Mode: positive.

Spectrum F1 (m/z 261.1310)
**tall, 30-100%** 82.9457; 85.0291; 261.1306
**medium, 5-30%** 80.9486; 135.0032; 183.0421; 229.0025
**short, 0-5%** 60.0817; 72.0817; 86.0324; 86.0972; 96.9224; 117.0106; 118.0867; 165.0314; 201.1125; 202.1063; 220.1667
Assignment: Fragments with one fitting formula: 118.0867 C5H12NO2+, 86.0972 C5H12N+, 60.0817 C3H10N+. Formula: undetermined. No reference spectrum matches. It comes off at 40 s.

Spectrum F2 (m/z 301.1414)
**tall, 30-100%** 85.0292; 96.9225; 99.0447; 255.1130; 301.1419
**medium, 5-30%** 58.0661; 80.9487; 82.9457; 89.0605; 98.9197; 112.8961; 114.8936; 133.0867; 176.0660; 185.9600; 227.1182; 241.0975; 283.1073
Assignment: Ion formula C16H22NaO4+; adduct and structure open. Another ion of the same compound would help confirm this. It comes off at 40 s.

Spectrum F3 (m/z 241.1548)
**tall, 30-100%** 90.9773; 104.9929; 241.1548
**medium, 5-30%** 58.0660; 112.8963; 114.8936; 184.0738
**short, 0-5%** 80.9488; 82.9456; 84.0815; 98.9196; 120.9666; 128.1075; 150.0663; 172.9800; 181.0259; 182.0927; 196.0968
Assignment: Ion formula probably C12H21N2O3+. Another ion of the same compound would help confirm this. It comes off at 41 s.

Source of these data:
Sample origin: Homo sapiens
Material: plasma
Extract: chloroform/methanol (2:1)
Title: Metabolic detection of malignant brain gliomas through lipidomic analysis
